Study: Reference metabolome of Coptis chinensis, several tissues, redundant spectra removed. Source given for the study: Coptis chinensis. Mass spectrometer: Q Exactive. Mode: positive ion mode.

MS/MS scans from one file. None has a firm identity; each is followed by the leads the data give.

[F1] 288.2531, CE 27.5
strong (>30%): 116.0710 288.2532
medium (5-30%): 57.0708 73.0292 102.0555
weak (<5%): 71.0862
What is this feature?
[M+H]+ of C16H33NO3; probably 2-(dodecylamino)-3-hydroxybutanoic acid, CCCCCCCCCCCCNC(C(=O)O)C(C)O or a near isomer. Estimated probability 0.78.
Peaks:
288.2532 = C16H34NO3+ precursor
116.0710 = C5H10NO2+
102.0555 = C4H8NO2+
73.0292 = C3H5O2+
71.0862 = C5H11+
57.0708 = C4H9+
Possible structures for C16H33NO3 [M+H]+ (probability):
0.34 2-(dodecylamino)-3-hydroxybutanoic acid, CCCCCCCCCCCCNC(C(=O)O)C(C)O
0.06 3-[2-hydroxydodecyl(methyl)amino]propanoic acid, CCCCCCCCCCC(O)CN(C)CCC(=O)O
0.60 other

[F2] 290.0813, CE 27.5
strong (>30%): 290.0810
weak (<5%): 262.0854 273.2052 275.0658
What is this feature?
Ion formula probably C18H12NO3+.

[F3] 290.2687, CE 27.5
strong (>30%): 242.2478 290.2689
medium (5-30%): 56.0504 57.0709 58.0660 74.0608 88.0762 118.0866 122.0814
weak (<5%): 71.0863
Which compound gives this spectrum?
Likely formula C16H35NO3 ([M+H]+, ion C16H36NO3+). Estimated probability 0.90.
Peaks:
290.2689 = C16H36NO3+ precursor
242.2478 = C15H32NO+
122.0814 = C4H12NO3+
118.0866 = C5H12NO2+
88.0762 = C4H10NO+
74.0608 = C3H8NO+
71.0863 = C5H11+
58.0660 = C3H8N+
57.0709 = C4H9+
56.0504 = C3H6N+
Possible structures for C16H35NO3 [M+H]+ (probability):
0.49 N,N-bis(2-hydroxyethyl)dodecan-1-amine oxide, CCCCCCCCCCCC[N+]([O-])(CCO)CCO
0.51 other

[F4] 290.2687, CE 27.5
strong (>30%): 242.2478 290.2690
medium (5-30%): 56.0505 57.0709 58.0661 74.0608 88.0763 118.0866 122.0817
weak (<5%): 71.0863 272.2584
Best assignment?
Likely formula C16H35NO3 ([M+H]+, ion C16H36NO3+). Estimated probability 0.90.
Peaks:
290.2690 = C16H36NO3+ precursor
272.2584 = C16H34NO2+
242.2478 = C15H32NO+
122.0817 = C4H12NO3+
118.0866 = C5H12NO2+
88.0763 = C4H10NO+
74.0608 = C3H8NO+
71.0863 = C5H11+
58.0661 = C3H8N+
57.0709 = C4H9+
56.0505 = C3H6N+
Possible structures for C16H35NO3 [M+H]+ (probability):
0.49 N,N-bis(2-hydroxyethyl)dodecan-1-amine oxide, CCCCCCCCCCCC[N+]([O-])(CCO)CCO
0.51 other

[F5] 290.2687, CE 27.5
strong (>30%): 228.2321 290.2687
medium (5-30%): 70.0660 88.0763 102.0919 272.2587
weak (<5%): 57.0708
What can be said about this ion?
[M+H]+ of C16H35NO3; a weak lead is 2-[decyl-[2-(2-hydroxyethoxy)ethyl]amino]ethanol, CCCCCCCCCCN(CCO)CCOCCO or something close to it. Estimated probability 0.69.
Peaks:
290.2687 = C16H36NO3+ precursor
272.2587 = C16H34NO2+
228.2321 = C14H30NO+
102.0919 = C5H12NO+
88.0763 = C4H10NO+
70.0660 = C4H8N+
57.0708 = C4H9+
Possible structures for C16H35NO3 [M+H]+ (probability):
0.69 2-[decyl-[2-(2-hydroxyethoxy)ethyl]amino]ethanol, CCCCCCCCCCN(CCO)CCOCCO
0.31 other

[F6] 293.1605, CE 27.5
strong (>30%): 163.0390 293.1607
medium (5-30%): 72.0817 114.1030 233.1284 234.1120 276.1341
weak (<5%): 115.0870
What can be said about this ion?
Tentatively Caffeoylagmatine, NC(N)=NCCCCNC(=O)C=Cc1ccc(O)c(O)c1 (C14H20N4O3, [M+H]+). Estimated probability 0.54.
Peaks:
293.1607 = C14H21N4O3+ precursor
276.1341 = C14H18N3O3+
234.1120 = C13H16NO3+
233.1284 = C13H17N2O2+
163.0390 = C9H7O3+
115.0870 = C5H11N2O+
114.1030 = C5H12N3+
72.0817 = C4H10N+
Possible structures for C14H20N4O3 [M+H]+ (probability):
0.54 Caffeoylagmatine, NC(N)=NCCCCNC(=O)C=Cc1ccc(O)c(O)c1
0.04 NCCCCN=C(N)NC(=O)C=Cc1ccc(O)c(O)c1
0.42 other

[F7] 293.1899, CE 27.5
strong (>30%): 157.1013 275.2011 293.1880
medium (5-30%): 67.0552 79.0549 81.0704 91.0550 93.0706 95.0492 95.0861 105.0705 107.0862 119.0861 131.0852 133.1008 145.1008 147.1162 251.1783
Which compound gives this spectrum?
Low-mass fragments fit 157.1013 C12H13+, 145.1008 C11H13+, 133.1008 C10H13+, 131.0852 C10H11+, 119.0861 C9H11+, 107.0862 C8H11+, 105.0705 C8H9+, 95.0861 C7H11+, 95.0492 C6H7O+, 81.0704 C6H9+, 79.0549 C6H7+.

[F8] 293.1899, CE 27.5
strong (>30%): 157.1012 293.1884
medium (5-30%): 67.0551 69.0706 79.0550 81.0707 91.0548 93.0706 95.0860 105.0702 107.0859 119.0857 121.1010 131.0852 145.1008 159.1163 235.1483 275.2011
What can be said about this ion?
Low-mass fragments fit 159.1163 C12H15+, 157.1012 C12H13+, 145.1008 C11H13+, 131.0852 C10H11+, 121.1010 C9H13+, 119.0857 C9H11+, 107.0859 C8H11+, 105.0702 C8H9+, 95.0860 C7H11+, 93.0706 C7H9+, 91.0548 C7H7+, 69.0706 C5H9+.

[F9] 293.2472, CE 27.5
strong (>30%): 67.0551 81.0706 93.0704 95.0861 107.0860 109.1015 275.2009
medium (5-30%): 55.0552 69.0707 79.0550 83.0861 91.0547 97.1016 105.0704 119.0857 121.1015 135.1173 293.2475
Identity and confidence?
A weak lead: FA 18:3 methyl ester, C19H32O2, [M+H]+. Estimated probability 0.57.
Peaks:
293.2475 = C19H33O2+ precursor
135.1173 = C10H15+
121.1015 = C9H13+
119.0857 = C9H11+
109.1015 = C8H13+
107.0860 = C8H11+
105.0704 = C8H9+
97.1016 = C7H13+
95.0861 = C7H11+
93.0704 = C7H9+
91.0547 = C7H7+
83.0861 = C6H11+
81.0706 = C6H9+
79.0550 = C6H7+
69.0707 = C5H9+
67.0551 = C5H7+
55.0552 = C4H7+

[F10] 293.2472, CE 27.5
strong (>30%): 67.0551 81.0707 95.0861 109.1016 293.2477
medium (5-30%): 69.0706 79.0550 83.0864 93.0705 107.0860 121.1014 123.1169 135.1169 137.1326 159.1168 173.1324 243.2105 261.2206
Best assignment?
A weak lead: FA 18:3 methyl ester, C19H32O2, [M+H]+. Estimated probability 0.59.
Peaks:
293.2477 = C19H33O2+ precursor
261.2206 = C18H29O+
243.2105 = C18H27+
159.1168 = C12H15+
137.1326 = C10H17+
135.1169 = C10H15+
123.1169 = C9H15+
121.1014 = C9H13+
109.1016 = C8H13+
107.0860 = C8H11+
95.0861 = C7H11+
93.0705 = C7H9+
83.0864 = C6H11+
81.0707 = C6H9+
79.0550 = C6H7+
69.0706 = C5H9+
67.0551 = C5H7+

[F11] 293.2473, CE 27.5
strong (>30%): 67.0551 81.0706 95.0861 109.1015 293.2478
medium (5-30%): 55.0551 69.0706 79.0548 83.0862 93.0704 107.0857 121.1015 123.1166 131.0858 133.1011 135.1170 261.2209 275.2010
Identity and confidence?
A weak lead: FA 18:3 methyl ester, C19H32O2, [M+H]+. Estimated probability 0.59.
Peaks:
293.2478 = C19H33O2+ precursor
261.2209 = C18H29O+
135.1170 = C10H15+
133.1011 = C10H13+
131.0858 = C10H11+
123.1166 = C9H15+
121.1015 = C9H13+
109.1015 = C8H13+
107.0857 = C8H11+
95.0861 = C7H11+
93.0704 = C7H9+
83.0862 = C6H11+
81.0706 = C6H9+
79.0548 = C6H7+
69.0706 = C5H9+
67.0551 = C5H7+
55.0551 = C4H7+

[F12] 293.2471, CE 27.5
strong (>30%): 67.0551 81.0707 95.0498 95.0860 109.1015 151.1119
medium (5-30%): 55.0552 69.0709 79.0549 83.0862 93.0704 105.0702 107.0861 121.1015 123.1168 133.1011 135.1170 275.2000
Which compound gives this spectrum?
A weak lead: FA 18:3 methyl ester, C19H32O2, [M+H]+. Estimated probability 0.58.
Peaks:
151.1119 = C10H15O+
135.1170 = C10H15+
133.1011 = C10H13+
123.1168 = C9H15+
121.1015 = C9H13+
109.1015 = C8H13+
107.0861 = C8H11+
105.0702 = C8H9+
95.0860 = C7H11+
95.0498 = C6H7O+
93.0704 = C7H9+
83.0862 = C6H11+
81.0707 = C6H9+
79.0549 = C6H7+
69.0709 = C5H9+
67.0551 = C5H7+
55.0552 = C4H7+

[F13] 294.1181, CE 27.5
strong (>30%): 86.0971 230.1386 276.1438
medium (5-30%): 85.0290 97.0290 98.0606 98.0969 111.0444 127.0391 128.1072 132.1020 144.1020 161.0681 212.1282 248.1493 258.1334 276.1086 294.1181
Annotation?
Ion formula probably C11H20NO8+.

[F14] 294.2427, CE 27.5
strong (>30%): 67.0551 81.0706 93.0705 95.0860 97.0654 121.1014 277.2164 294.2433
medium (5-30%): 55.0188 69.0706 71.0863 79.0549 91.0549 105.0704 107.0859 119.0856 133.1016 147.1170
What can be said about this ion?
A weak lead: FA 18:4, C18H28O2, [M+NH4]+. Estimated probability 0.57.
Peaks:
294.2433 = C18H32NO2+ precursor
277.2164 = C18H29O2+
147.1170 = C11H15+
133.1016 = C10H13+
121.1014 = C9H13+
119.0856 = C9H11+
107.0859 = C8H11+
105.0704 = C8H9+
97.0654 = C6H9O+
95.0860 = C7H11+
93.0705 = C7H9+
91.0549 = C7H7+
81.0706 = C6H9+
79.0549 = C6H7+
71.0863 = C5H11+
69.0706 = C5H9+
67.0551 = C5H7+
55.0188 = C3H3O+

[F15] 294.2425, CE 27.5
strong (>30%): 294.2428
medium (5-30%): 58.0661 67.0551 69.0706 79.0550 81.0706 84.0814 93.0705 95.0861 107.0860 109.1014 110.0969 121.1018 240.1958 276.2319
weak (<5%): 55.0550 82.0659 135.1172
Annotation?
Likely formula C18H31NO2 ([M+H]+, ion C18H32NO2+). Estimated probability 0.71.
Peaks:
294.2428 = C18H32NO2+ precursor
276.2319 = C18H30NO+
240.1958 = C14H26NO2+
135.1172 = C10H15+
121.1018 = C9H13+
110.0969 = C7H12N+
109.1014 = C8H13+
107.0860 = C8H11+
95.0861 = C7H11+
93.0705 = C7H9+
84.0814 = C5H10N+
82.0659 = C5H8N+
81.0706 = C6H9+
79.0550 = C6H7+
69.0706 = C5H9+
67.0551 = C5H7+
58.0661 = C3H8N+
55.0550 = C4H7+

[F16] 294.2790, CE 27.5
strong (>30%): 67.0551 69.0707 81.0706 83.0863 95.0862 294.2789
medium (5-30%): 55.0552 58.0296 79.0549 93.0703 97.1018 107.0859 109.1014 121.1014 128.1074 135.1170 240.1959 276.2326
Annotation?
Low-mass fragments fit 135.1170 C10H15+, 128.1074 C7H14NO+, 121.1014 C9H13+, 109.1014 C8H13+, 107.0859 C8H11+, 97.1018 C7H13+, 95.0862 C7H11+, 93.0703 C7H9+, 83.0863 C6H11+, 81.0706 C6H9+, 79.0549 C6H7+.

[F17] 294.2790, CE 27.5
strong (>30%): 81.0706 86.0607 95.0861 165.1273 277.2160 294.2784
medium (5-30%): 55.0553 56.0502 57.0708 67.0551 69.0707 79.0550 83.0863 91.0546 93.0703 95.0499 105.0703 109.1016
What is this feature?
Low-mass fragments fit 165.1273 C11H17O+, 109.1016 C8H13+, 95.0861 C7H11+, 95.0499 C6H7O+, 93.0703 C7H9+, 91.0546 C7H7+, 86.0607 C4H8NO+, 81.0706 C6H9+, 79.0550 C6H7+, 56.0502 C3H6N+.

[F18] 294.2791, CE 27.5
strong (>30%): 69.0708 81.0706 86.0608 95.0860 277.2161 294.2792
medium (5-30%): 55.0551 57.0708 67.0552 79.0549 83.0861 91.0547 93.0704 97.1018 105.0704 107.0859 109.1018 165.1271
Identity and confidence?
Low-mass fragments fit 109.1018 C8H13+, 107.0859 C8H11+, 97.1018 C7H13+, 95.0860 C7H11+, 93.0704 C7H9+, 91.0547 C7H7+, 86.0608 C4H8NO+, 83.0861 C6H11+, 81.0706 C6H9+, 79.0549 C6H7+.

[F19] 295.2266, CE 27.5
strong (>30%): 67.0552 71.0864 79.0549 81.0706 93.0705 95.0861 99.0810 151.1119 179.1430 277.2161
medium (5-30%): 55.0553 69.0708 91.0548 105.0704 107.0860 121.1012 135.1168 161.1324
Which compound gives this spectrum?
A weak lead: FA 18:3;O, C18H30O3, [M+H]+. Estimated probability 0.54.
Peaks:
277.2161 = C18H29O2+
179.1430 = C12H19O+
161.1324 = C12H17+
151.1119 = C10H15O+
135.1168 = C10H15+
121.1012 = C9H13+
107.0860 = C8H11+
105.0704 = C8H9+
99.0810 = C6H11O+
95.0861 = C7H11+
93.0705 = C7H9+
91.0548 = C7H7+
81.0706 = C6H9+
79.0549 = C6H7+
71.0864 = C5H11+
69.0708 = C5H9+
67.0552 = C5H7+
55.0553 = C4H7+

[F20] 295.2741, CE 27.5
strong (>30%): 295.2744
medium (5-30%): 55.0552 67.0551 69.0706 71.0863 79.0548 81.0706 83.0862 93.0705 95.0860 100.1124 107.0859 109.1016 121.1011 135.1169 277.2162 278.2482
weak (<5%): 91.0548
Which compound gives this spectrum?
Losses from the precursor: NH3 to 278.2482. Low-mass fragments fit 135.1169 C10H15+, 121.1011 C9H13+, 109.1016 C8H13+, 107.0859 C8H11+, 100.1124 C6H14N+, 95.0860 C7H11+, 93.0705 C7H9+, 91.0548 C7H7+, 83.0862 C6H11+, 81.0706 C6H9+, 79.0548 C6H7+, 71.0863 C5H11+, 69.0706 C5H9+.

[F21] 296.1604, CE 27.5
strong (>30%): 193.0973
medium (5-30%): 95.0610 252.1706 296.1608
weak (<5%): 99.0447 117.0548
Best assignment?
Ion formula probably C14H22N3O4+. Estimated probability 0.75.
Peaks:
296.1608 = C14H22N3O4+ precursor
252.1706 = C13H22N3O2+
193.0973 = C10H13N2O2+
117.0548 = C5H9O3+
99.0447 = C5H7O2+
95.0610 = C5H7N2+

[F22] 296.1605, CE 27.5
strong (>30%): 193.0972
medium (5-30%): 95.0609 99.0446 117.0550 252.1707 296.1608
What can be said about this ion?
Ion formula probably C14H22N3O4+. Estimated probability 0.75.
Peaks:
296.1608 = C14H22N3O4+ precursor
252.1707 = C13H22N3O2+
193.0972 = C10H13N2O2+
117.0550 = C5H9O3+
99.0446 = C5H7O2+
95.0609 = C5H7N2+

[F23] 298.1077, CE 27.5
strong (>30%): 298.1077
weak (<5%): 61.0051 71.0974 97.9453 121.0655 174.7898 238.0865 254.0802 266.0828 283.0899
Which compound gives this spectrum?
Losses from the precursor: CH4O to 266.0828, C2H4O2 to 238.0865. Low-mass fragments fit 121.0655 C8H9O+.

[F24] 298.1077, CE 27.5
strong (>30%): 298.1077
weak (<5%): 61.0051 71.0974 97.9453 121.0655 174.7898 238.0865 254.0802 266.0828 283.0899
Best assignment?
Losses from the precursor: CH4O to 266.0828, C2H4O2 to 238.0865. Low-mass fragments fit 121.0655 C8H9O+.

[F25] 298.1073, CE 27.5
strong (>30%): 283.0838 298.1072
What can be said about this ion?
Likely formula C17H15NO4 ([M+H]+, ion C17H16NO4+). Estimated probability 0.82.
Peaks:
298.1072 = C17H16NO4+ precursor
283.0838 = C16H13NO4+•
